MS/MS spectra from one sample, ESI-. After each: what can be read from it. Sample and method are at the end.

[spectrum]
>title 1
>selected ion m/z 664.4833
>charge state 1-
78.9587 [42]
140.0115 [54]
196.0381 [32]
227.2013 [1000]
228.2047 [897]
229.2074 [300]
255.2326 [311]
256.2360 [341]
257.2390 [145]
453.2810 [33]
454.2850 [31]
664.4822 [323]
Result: Ion formula probably C35H69NO8P-. What was isolated is the M+2 isotope of that ion. It comes off at 1.3 min. CE 35.

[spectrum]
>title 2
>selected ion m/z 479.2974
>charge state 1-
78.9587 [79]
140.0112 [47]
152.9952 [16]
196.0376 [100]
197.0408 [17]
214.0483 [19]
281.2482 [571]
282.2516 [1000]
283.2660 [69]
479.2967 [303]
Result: The ion is C23H45NO7P-. What was isolated is the M+1 isotope of that ion. It comes off at 1.3 min. CE 35.

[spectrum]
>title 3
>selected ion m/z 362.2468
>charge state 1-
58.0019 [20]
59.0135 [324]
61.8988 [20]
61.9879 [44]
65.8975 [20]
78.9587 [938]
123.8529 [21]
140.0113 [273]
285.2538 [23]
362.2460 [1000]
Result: The ion is C18H37NO4P-. A better scan would help confirm this. Confidence 0.93. It comes off at 1.3 min. CE 35.
Fragment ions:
- m/z 78.9587 O3P-
- m/z 140.0113 C2H7NO4P-
- m/z 362.2460 precursor

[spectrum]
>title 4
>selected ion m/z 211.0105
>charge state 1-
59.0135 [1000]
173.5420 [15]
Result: Ion formula probably C6H11O4S2-. A better scan would help confirm this. Confidence 0.89. It comes off at 1.3 min. CE 35.
Fragment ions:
- m/z 59.0135 C2H3O2-

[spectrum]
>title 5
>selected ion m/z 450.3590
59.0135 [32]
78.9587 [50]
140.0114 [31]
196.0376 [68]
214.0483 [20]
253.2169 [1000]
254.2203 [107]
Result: The ion is C27H48NO4-. A better scan would help confirm this. Confidence 0.94. The spectrum may be mixed. It comes off at 1.3 min. CE 35.
Fragment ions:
- m/z 253.2169 C16H29O2-

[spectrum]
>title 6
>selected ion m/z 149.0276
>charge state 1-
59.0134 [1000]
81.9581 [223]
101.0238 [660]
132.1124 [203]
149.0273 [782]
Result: Likely formula C5H10O3S ([M-H]-, ion C5H9O3S-). Confidence 0.74. It comes off at 1.4 min. CE 35.
Fragment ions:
- m/z 59.0134 C2H3O2-
- m/z 101.0238 C4H5O3-
- m/z 149.0273 precursor

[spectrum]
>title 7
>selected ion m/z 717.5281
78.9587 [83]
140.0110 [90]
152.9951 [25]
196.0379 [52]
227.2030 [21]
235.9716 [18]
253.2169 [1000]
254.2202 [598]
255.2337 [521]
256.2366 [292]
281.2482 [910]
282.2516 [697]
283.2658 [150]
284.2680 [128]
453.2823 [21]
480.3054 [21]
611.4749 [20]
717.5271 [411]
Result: The ion is C39H75NO8P-. What was isolated is the M+1 isotope of that ion. It comes off at 1.4 min. CE 35.

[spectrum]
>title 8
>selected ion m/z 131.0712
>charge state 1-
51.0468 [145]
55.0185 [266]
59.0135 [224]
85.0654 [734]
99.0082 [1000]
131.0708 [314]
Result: Ion formula probably C6H11O3-. A better scan would help confirm this. Confidence 0.81. It comes off at 1.4 min. CE 35.
Fragment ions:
- m/z 55.0185 C3H3O-
- m/z 59.0135 C2H3O2-
- m/z 85.0654 C5H9O-
- m/z 131.0708 precursor

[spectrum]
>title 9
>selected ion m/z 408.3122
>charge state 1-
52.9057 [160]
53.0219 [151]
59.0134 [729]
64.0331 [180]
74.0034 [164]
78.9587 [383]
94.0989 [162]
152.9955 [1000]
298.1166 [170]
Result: Ion formula probably C24H42NO4-. A better scan would help confirm this. Some main peaks are unassigned, so the spectrum may be mixed. It comes off at 1.4 min. CE 35.

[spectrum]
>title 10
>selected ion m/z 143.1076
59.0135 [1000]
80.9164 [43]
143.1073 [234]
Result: Likely formula C8H16O2 ([M-H]-, ion C8H15O2-). Confidence 0.85. It comes off at 1.4 min. CE 35.
Fragment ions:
- m/z 59.0135 C2H3O2-
- m/z 143.1073 precursor
Candidates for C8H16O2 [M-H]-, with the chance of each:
- octanoate, CCCCCCCC(=O)O: 0.27
- Hexyl acetate, CCCCCCOC(C)=O: 0.06
- other: 0.67

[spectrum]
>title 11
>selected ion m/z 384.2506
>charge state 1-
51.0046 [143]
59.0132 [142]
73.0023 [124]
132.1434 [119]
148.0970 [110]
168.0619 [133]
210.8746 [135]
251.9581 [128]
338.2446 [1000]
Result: Ion formula probably C19H34N3O5-. Confidence 0.80. It comes off at 1.4 min. CE 35.
Fragment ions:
- m/z 59.0132 C2H3O2-
- m/z 148.0970 C6H14NO3-
- m/z 168.0619 C3H10N3O5-
- m/z 338.2446 C18H32N3O3-

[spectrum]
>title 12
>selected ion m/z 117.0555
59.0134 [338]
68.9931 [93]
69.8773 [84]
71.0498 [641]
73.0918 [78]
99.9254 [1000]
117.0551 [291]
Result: The ion is C5H9O3-. It comes off at 1.4 min. CE 35.

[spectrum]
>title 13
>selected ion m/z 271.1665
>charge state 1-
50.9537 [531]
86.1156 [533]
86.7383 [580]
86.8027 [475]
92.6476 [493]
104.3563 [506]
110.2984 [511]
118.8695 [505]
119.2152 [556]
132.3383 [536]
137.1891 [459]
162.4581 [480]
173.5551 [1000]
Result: The ion is C13H23N2O4-. A better scan would help confirm this. Some main peaks are unassigned, so the spectrum may be mixed. It comes off at 1.5 min. CE 35.

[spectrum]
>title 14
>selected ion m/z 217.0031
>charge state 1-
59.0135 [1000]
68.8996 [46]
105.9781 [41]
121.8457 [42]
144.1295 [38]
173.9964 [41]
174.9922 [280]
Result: Precursor loses C2H2O to 174.9922. Tentative formulas, best first: C4H11O6P2- (60% of fragment height). It comes off at 1.5 min. CE 35.

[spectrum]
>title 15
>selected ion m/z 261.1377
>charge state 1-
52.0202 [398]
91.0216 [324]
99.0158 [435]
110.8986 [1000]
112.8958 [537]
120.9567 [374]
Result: Ion formula probably C12H22ClN2O2-. This ion alone may not settle the call. Some main peaks are unassigned, so the spectrum may be mixed. It comes off at 1.5 min. CE 35.

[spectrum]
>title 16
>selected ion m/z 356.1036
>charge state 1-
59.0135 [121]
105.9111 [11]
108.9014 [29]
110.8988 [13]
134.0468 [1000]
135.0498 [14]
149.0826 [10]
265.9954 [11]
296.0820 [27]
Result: [M+CH3COO]- of C11H15N5O3S, probably 5'-methylthioadenosine, CSCC1OC(n2cnc3c(N)ncnc32)C(O)C1O. Confidence 0.81. It comes off at 1.5 min. CE 35.
Fragment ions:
- m/z 59.0135 C2H3O2-
- m/z 134.0468 C5H4N5- deprotonated adenine
Candidates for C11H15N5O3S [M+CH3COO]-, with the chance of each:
- 5'-methylthioadenosine, CSCC1OC(n2cnc3c(N)ncnc32)C(O)C1O: 0.81
- other: 0.19

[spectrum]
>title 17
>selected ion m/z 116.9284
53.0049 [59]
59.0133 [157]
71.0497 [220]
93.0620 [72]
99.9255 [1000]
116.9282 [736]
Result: Unassigned. It comes off at 1.5 min. CE 35.

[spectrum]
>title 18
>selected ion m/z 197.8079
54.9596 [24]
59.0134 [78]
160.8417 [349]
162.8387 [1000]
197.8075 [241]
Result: Reads as inorganic or metal-containing ion. Confidence 0.80. It comes off at 1.5 min. CE 35.

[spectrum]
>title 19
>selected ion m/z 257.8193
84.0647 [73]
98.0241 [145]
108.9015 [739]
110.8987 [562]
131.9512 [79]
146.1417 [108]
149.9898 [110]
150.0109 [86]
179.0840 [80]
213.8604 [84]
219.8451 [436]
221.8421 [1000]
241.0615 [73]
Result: Reads as inorganic or metal-containing ion. Confidence 0.80. It comes off at 1.5 min. CE 35.

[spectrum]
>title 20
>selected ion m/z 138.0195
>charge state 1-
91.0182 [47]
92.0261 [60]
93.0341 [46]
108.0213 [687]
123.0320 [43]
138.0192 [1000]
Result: Likely formula C6H5NO3 ([M-H]-, ion C6H4NO3-). It comes off at 1.5 min. CE 35.

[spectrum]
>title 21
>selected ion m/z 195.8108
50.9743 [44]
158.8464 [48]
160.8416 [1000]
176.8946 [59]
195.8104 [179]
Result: Reads as inorganic or metal-containing ion. Confidence 0.65. It comes off at 1.5 min. CE 35.

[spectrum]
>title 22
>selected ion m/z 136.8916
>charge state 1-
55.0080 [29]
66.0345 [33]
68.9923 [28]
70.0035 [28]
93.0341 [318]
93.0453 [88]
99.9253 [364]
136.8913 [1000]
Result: Reads as inorganic or metal-containing ion. A better scan would help confirm this. Confidence 0.78. It comes off at 1.5 min. CE 35.

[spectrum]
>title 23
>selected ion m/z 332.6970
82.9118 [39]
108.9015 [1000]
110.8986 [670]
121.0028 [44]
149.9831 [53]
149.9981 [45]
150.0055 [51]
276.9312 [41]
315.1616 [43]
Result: Reads as inorganic or metal-containing ion. Confidence 0.80. The spectrum may be mixed. It comes off at 1.6 min. CE 35.

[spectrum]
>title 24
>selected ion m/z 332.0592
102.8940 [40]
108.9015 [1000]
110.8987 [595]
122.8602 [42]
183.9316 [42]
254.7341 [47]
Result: Reads as inorganic or metal-containing ion. Confidence 0.65. It comes off at 1.6 min. CE 35.

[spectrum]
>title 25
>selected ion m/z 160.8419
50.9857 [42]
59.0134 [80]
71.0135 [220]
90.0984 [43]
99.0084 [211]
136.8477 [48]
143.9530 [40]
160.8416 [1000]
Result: No annotation. It comes off at 1.6 min. CE 35.

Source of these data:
Species: Vibrio cholerae
Mass spectrometer: Thermo Fusion Orbitrap
Strain: N16961 background
Method: hilic neg
Material: bacterial cells
This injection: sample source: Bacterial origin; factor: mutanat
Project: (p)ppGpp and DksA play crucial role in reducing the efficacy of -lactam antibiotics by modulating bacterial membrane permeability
